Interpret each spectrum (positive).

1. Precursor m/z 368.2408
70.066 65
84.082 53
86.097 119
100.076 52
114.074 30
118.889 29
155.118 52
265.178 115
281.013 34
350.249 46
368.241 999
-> Likely formula C18H35NO5 ([M+Na]+, ion C18H35NNaO5+). This ion alone may not settle the call. Observed at 537 s.
Fragment ions: 70.066 C4H8N+ | 84.082 C5H10N+ | 86.097 C5H12N+ | 100.076 C5H10NO+ | 265.178 C14H26NaO3+ | 368.241 C18H35NNaO5+ precursor

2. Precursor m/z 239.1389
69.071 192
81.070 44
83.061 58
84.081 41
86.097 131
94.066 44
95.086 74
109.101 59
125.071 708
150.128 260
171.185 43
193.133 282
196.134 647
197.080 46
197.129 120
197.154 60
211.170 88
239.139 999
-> [M+H]+ of C12H18N2O3, probably Secobarbital, C=CCC1(C(C)CCC)C(O)=NC(=O)N=C1O. Class: Diazines. Observed at 538 s.
Chance of each structure for C12H18N2O3 [M+H]+: 89% Secobarbital, C=CCC1(C(C)CCC)C(O)=NC(=O)N=C1O | 11% none of these
Fragment ions: 69.071 C5H9+ | 81.070 C6H9+ | 83.061 C4H7N2+ | 84.081 C5H10N+ | 86.097 C5H12N+ | 94.066 C6H8N+ | 95.086 C7H11+ | 109.101 C8H13+ | 125.071 C6H9N2O+ | 150.128 C10H16N+ (C2H3NO3 lost) | 193.133 C11H17N2O+ (CH2O2 lost) | 196.134 C11H18NO2+ (HNCO lost) | 197.129 C10H17N2O2+ (C2H2O lost) | 239.139 C12H19N2O3+ precursor

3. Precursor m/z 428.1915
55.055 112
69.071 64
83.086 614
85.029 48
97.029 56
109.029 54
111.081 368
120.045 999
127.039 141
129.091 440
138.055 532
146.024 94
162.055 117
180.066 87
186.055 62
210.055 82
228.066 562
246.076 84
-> Ion formula probably C20H30NO9+. Observed at 539 s.
Fragment ions: 55.055 C4H7+ | 69.071 C5H9+ | 83.086 C6H11+ | 85.029 C4H5O2+ | 97.029 C5H5O2+ | 109.029 C6H5O2+ | 111.081 C7H11O+ | 120.045 C7H6NO+ | 127.039 C6H7O3+ | 129.091 C7H13O2+ | 138.055 C7H8NO2+ | 162.055 C9H8NO2+ | 180.066 C9H10NO3+ | 186.055 C11H8NO2+ | 210.055 C13H8NO2+ | 228.066 C13H10NO3+

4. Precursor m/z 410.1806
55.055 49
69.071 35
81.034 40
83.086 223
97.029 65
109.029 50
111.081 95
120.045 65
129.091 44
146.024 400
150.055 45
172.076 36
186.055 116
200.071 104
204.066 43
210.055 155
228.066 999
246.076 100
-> Fragments with one fitting formula: 111.081 C7H11O+, 97.029 C5H5O2+, 83.086 C6H11+. No formula scored well. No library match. Observed at 540 s.

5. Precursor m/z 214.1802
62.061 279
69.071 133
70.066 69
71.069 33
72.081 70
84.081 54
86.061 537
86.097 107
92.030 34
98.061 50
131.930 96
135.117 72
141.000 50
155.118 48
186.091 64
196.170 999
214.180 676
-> Likely formula C12H23NO2 ([M+H]+, ion C12H24NO2+). Observed at 542 s.
Fragment ions: 62.061 C2H8NO+ | 69.071 C5H9+ | 70.066 C4H8N+ | 72.081 C4H10N+ | 84.081 C5H10N+ | 86.061 C4H8NO+ | 86.097 C5H12N+ | 98.061 C5H8NO+ | 135.117 C10H15+ (C2H9NO2 lost) | 196.170 C12H22NO+ (H2O lost) | 214.180 C12H24NO2+ precursor

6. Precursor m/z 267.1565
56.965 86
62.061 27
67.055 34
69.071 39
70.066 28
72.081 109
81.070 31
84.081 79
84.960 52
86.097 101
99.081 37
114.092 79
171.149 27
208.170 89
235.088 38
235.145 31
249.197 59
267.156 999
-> Fragments with one fitting formula: 114.092 C6H12NO+, 99.081 C6H11O+, 86.097 C5H12N+, 84.081 C5H10N+, 81.070 C6H9+, 72.081 C4H10N+, 70.066 C4H8N+, 69.071 C5H9+, 67.055 C5H7+, 62.061 C2H8NO+. Possible markers: 86.097 (leucine or isoleucine immonium), 84.081 (lysine or pipecolate immonium), 70.066 (proline immonium). No formula scored well. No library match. Observed at 542 s.

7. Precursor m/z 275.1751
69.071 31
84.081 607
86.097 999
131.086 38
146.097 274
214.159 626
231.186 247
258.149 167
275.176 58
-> Ion formula probably C16H23N2O2+. Observed at 544 s.
Fragment ions: 84.081 C5H10N+ | 86.097 C5H12N+ | 146.097 C10H12N+ | 214.159 C15H20N+ (CH3NO2 lost) | 231.186 C15H23N2+ (CO2 lost) | 275.176 C16H23N2O2+ precursor

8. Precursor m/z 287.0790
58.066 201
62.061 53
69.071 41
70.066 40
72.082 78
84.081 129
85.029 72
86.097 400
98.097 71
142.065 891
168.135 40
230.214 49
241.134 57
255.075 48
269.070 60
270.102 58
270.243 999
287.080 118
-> Fragments with one fitting formula: 142.065 C10H8N+, 98.097 C6H12N+, 86.097 C5H12N+, 85.029 C4H5O2+, 84.081 C5H10N+, 72.082 C4H10N+, 62.061 C2H8NO+. Possible markers: 86.097 (leucine or isoleucine immonium). No formula scored well. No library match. Observed at 547 s.

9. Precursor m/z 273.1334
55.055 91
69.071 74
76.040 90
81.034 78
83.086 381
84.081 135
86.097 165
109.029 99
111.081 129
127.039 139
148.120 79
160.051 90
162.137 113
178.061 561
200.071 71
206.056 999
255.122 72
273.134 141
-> Neutral losses: C6H10O5 to 111.081. Fragments with one fitting formula: 127.039 C6H7O3+, 111.081 C7H11O+, 109.029 C6H5O2+, 86.097 C5H12N+, 84.081 C5H10N+, 83.086 C6H11+, 81.034 C5H5O+, 76.040 C2H6NO2+, 69.071 C5H9+. Possible markers: 86.097 (leucine or isoleucine immonium). No formula scored well. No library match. Observed at 547 s.

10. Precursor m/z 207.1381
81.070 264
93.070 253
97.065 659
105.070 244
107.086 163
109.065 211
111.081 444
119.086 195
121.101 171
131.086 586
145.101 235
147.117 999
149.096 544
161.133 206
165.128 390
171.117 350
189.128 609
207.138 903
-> Likely formula C13H18O2 ([M+H]+, ion C13H19O2+). Observed at 550 s.
Chance of each structure for C13H18O2 [M+H]+: 5% CC1=CCC2(O1)C(C)=CC(=O)CC2(C)C | 5% 4-Oxo-b-ionone, CC(=O)C=CC1=C(C)C(=O)CCC1(C)C | 5% 3,5,5-trimethyl-4-[(E)-3-oxobut-1-enyl]cyclohex-2-en-1-one, CC(=O)C=CC1C(C)=CC(=O)CC1(C)C | 3% C=C1C=CCC(C)(C)C1(O)C=CC(C)=O | 82% none of these
Fragment ions: 81.070 C6H9+ | 93.070 C7H9+ | 97.065 C6H9O+ | 105.070 C8H9+ | 107.086 C8H11+ | 109.065 C7H9O+ (C6H10O lost) | 111.081 C7H11O+ (C6H8O lost) | 119.086 C9H11+ (C4H8O2 lost) | 121.101 C9H13+ (C4H6O2 lost) | 131.086 C10H11+ (C3H8O2 lost) | 145.101 C11H13+ (C2H6O2 lost) | 147.117 C11H15+ (C2H4O2 lost) | 149.096 C10H13O+ (C3H6O lost) | 161.133 C12H17+ (CH2O2 lost) | 165.128 C11H17O+ (C2H2O lost) | 171.117 C13H15+ (2 H2O lost) | 189.128 C13H17O+ (H2O lost) | 207.138 C13H19O2+ precursor

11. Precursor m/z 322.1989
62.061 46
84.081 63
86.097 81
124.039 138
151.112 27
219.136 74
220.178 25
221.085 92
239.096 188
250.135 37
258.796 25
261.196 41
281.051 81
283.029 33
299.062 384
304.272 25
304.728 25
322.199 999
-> Fragments with one fitting formula: 151.112 C10H15O+, 86.097 C5H12N+, 84.081 C5H10N+. Possible markers: 86.097 (leucine or isoleucine immonium), 84.081 (lysine or pipecolate immonium). No formula scored well. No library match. Observed at 550 s.

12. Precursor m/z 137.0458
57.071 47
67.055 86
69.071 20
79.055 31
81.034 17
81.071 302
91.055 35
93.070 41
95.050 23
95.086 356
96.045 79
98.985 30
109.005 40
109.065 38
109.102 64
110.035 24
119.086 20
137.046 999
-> Likely formula C5H4N4O ([M+H]+, ion C5H5N4O+). Observed at 552 s.

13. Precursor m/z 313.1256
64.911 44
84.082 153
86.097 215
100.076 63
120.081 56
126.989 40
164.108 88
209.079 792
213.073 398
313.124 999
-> Fragments with one fitting formula: 100.076 C5H10NO+, 86.097 C5H12N+, 84.082 C5H10N+. Possible markers: 86.097 (leucine or isoleucine immonium), 84.082 (lysine or pipecolate immonium). No formula scored well. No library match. Observed at 556 s.

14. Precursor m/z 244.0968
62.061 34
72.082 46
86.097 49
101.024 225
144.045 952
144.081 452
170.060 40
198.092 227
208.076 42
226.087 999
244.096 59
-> [M+H]+ of C14H13NO3; best candidate, uncertain: 4-(naphthalen-2-ylamino)-4-oxobutanoic acid, O=C(O)CCC(=O)Nc1ccc2ccccc2c1. Class: Naphthalenes. Observed at 559 s.
Chance of each structure for C14H13NO3 [M+H]+: 59% 4-(naphthalen-2-ylamino)-4-oxobutanoic acid, O=C(O)CCC(=O)Nc1ccc2ccccc2c1 | 15% 4-(naphthalen-1-ylamino)-4-oxobutanoic acid, O=C(O)CCC(=O)Nc1cccc2ccccc12 | 26% none of these
Fragment ions: 101.024 C4H5O3+ | 144.045 C9H6NO+ | 144.081 C10H10N+ | 170.060 C11H8NO+ (C3H6O2 lost) | 198.092 C13H12NO+ (CH2O2 lost) | 208.076 C14H10NO+ (2 H2O lost) | 226.087 C14H12NO2+ (H2O lost) | 244.096 C14H14NO3+ precursor

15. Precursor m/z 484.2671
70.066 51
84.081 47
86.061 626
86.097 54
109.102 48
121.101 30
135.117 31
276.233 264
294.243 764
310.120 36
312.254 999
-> Fragments with one fitting formula: 86.097 C5H12N+, 86.061 C4H8NO+, 70.066 C4H8N+. No formula scored well. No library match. Observed at 560 s.

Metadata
Species: Caenorhabditis elegans
Mass spectrometer: Q Exactive HF
This injection: material: spent medium (exo-metabolome); genotype: glo-1 null mutant; method: MS2 acquisition: top5
Data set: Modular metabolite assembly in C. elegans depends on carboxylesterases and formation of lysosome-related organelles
